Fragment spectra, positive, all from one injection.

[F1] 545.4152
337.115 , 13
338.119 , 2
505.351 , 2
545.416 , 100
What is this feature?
Ion formula probably C32H58NaO5+. This ion alone may not settle the call. RT 476 s.

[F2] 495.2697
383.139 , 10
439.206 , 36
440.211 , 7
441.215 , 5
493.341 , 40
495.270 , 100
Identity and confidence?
C30H40O4P+; most likely C30H39O4P as [M+H]+. No structure assigned. A better scan would help confirm this. RT 479 s.
Peak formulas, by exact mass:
495.270 = C30H40O4P+ (precursor)
441.215 = C26H34O4P+ (loss of C4H6)
439.206 = C26H32O4P+ (loss of C4H8)
383.139 = C22H24O4P+
Chance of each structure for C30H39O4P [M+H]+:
tris(4-tert-butylphenyl) phosphate, CC(C)(C)c1ccc(OP(=O)(Oc2ccc(C(C)(C)C)cc2)Oc2ccc(C(C)(C)C)cc2)cc1, p=38%
Tris(tert-butylphenyl) phosphate, CC(C)(C)c1ccccc1OP(=O)(Oc1ccccc1C(C)(C)C)Oc1ccccc1C(C)(C)C, p=6%
tris[4-(2-methylpropyl)phenyl] phosphate, CC(C)Cc1ccc(OP(=O)(Oc2ccc(CC(C)C)cc2)Oc2ccc(CC(C)C)cc2)cc1, p=4%
none of these, p=52%

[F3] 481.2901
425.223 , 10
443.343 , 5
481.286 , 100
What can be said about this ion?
Ion formula probably C32H37N2O2+. A better scan would help confirm this. RT 490 s.
Peak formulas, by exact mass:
481.286 = C32H37N2O2+ (precursor)
425.223 = C28H29N2O2+ (loss of C4H8)
Chance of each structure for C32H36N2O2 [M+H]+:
4-[4-(4-butoxyanilino)phenyl]-N-(4-butoxyphenyl)aniline, CCCCOc1ccc(Nc2ccc(-c3ccc(Nc4ccc(OCCCC)cc4)cc3)cc2)cc1, p=6%
CCCCn1c2cc3c(=O)c4c(C)cc(C)cc4n(CCCC)c3cc2c(=O)c2c(C)cc(C)cc21, p=5%
2,5,9-tributyl-12H-quinolino[2,3-b]acridine-7,14-dione, CCCCc1ccc2[nH]c3cc4c(=O)c5cc(CCCC)ccc5n(CCCC)c4cc3c(=O)c2c1, p=3%
none of these, p=86%

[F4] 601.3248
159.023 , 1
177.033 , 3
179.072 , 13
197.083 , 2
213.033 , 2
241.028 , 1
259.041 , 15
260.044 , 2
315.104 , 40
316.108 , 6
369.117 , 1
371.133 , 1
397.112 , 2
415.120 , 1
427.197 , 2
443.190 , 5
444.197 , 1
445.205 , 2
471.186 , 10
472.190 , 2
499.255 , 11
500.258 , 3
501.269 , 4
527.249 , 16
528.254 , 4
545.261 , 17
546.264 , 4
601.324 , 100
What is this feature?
Mass differences fit C4H8 to 545.261. Formula candidates: C30H49O12+ (score 0.25, explains 95%). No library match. RT 490 s.

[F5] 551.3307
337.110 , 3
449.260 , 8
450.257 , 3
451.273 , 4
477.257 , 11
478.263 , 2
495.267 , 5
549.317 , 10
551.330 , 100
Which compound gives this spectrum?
Ion formula probably C33H44FN2O4+. A better scan would help confirm this. RT 501 s.
Peak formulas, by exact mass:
551.330 = C33H44FN2O4+ (precursor)
495.267 = C29H36FN2O4+ (loss of C4H8)
477.257 = C29H34FN2O3+ (loss of C4H10O)
450.257 = C32H33FN+
Chance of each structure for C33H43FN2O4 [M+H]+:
Cc1nc2c(cc(C3CCC(C)(C)CC3)n2C)c(-c2cc(F)c3c(c2C)CCCO3)c1C(OC(C)(C)C)C(=O)O, p=27%
none of these, p=73%

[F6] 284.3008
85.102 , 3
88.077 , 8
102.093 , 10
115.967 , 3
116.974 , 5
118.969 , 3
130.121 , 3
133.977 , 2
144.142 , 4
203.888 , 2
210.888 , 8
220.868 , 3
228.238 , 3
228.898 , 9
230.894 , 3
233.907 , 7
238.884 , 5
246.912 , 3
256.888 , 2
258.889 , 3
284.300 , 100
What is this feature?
Reads as inorganic or metal-containing ion. A better scan would help confirm this. RT 507 s.

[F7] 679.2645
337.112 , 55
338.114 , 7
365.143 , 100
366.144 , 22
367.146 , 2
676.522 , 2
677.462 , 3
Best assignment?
Formula candidates: C33H43O15+ (score 0.24, explains 90%). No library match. RT 512 s.

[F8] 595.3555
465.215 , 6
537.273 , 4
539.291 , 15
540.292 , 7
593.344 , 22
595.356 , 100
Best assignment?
Ion formula probably C33H52N2NaO4S+. This ion alone may not settle the call. RT 526 s.

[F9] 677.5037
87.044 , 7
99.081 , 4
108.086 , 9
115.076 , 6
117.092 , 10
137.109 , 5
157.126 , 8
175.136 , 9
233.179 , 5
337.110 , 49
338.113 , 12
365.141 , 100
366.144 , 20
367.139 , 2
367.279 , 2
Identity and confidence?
Ion formula probably C37H70N2NaO7+. A better scan would help confirm this. RT 537 s.

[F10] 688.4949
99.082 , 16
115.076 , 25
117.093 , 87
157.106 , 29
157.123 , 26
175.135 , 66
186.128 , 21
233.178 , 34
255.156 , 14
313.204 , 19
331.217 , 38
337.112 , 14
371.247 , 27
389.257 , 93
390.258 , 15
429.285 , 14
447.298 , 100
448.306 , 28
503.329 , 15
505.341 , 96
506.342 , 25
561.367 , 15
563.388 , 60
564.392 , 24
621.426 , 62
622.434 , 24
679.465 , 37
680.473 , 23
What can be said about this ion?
Fragments with one fitting formula: 99.082 C6H11O+. No formula scored well. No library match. RT 538 s.

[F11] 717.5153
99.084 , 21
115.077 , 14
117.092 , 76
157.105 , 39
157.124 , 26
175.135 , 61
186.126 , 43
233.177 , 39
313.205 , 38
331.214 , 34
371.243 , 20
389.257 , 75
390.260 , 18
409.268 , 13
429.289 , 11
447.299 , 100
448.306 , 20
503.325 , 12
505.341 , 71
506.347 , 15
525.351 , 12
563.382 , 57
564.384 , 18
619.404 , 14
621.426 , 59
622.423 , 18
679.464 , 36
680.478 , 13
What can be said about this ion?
Formula candidates: C39H73O11+ (score 0.10, explains 87%). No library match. RT 548 s.

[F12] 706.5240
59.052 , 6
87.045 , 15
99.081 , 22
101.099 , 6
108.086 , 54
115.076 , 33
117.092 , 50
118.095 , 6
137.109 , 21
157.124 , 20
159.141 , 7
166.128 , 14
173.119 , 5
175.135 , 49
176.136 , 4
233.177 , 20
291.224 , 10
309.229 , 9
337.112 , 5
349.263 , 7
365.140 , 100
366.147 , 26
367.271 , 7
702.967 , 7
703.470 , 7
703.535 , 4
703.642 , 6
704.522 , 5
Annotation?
Fragments with one fitting formula: 157.124 C9H17O2+, 137.109 C8H13N2+, 87.045 C4H7O2+. No formula scored well. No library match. RT 549 s.

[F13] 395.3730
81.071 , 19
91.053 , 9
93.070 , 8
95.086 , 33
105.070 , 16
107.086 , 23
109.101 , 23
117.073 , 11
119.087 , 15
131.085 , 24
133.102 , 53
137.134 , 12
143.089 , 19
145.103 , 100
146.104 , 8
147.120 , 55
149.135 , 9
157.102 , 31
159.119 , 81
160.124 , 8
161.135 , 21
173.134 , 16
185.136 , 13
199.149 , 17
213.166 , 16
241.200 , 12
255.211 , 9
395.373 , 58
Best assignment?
Fragments with one fitting formula: 137.134 C10H17+, 95.086 C7H11+, 81.071 C6H9+. No formula scored well. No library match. RT 551 s.

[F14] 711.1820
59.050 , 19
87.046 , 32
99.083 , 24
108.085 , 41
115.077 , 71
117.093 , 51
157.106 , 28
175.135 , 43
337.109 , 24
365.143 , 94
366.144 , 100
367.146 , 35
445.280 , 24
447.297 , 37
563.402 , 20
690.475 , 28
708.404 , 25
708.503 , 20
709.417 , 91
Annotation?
Fragments with one fitting formula: 117.093 C6H13O2+, 87.046 C4H7O2+, 59.050 C3H7O+. No formula scored well. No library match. RT 556 s.

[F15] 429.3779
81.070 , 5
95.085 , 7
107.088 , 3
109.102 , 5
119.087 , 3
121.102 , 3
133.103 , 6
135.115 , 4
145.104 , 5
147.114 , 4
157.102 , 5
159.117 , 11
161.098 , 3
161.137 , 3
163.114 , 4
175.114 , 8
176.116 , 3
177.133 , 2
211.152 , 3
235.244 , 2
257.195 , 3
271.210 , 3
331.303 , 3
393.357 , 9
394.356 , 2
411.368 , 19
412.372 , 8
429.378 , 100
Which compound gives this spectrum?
The ion is C29H49O2+. A better scan would help confirm this. RT 561 s.

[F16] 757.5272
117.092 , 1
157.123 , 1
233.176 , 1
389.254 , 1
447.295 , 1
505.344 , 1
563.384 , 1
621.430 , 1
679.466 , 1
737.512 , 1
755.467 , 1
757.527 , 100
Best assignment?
Ion formula probably C42H75N2NaO6P+. This ion alone may not settle the call. RT 563 s.
Peak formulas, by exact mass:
757.527 = C42H75N2NaO6P+ (precursor)
157.123 = C9H17O2+
117.092 = C6H13O2+

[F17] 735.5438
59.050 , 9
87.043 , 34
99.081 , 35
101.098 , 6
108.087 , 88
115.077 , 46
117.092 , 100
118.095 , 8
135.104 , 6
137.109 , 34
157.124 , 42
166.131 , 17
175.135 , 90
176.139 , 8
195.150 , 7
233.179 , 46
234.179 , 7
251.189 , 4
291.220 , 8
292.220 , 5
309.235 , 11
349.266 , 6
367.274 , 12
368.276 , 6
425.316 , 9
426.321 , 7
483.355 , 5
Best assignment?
Ion formula probably C42H76N2O6P+. A better scan would help confirm this. RT 563 s.
Peak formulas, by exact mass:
157.124 = C9H17O2+
117.092 = C6H13O2+
115.077 = C6H11O2+
99.081 = C6H11O+
87.043 = C4H7O2+
59.050 = C3H7O+

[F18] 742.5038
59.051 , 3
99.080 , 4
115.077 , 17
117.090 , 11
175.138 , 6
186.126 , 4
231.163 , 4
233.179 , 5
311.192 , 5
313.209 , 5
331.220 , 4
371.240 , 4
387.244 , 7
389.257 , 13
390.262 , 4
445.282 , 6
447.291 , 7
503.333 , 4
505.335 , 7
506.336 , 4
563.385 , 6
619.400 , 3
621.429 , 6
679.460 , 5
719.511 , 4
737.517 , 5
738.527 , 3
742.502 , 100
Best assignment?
Formula candidates: C40H73NO9P+ (score 0.36, explains 91%). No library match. RT 568 s.

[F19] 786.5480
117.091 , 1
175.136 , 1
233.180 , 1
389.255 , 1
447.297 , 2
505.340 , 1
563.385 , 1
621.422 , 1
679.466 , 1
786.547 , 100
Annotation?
A weak lead: PC O-36:6, C44H78NO7P, [M+Na]+. This ion alone may not settle the call. RT 574 s.
Peak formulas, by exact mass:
786.547 = C44H78NNaO7P+ (precursor)
447.297 = C25H45NaO3P+
117.091 = C6H13O2+

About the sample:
Species: Homo sapiens
MS platform: maXis
Preparation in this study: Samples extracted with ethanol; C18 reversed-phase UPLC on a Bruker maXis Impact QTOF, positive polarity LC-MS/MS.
Run details: clinical group: healthy late preterm infant; material: skin swab; method: C18 RP-UPLC maXis Impact positive mode
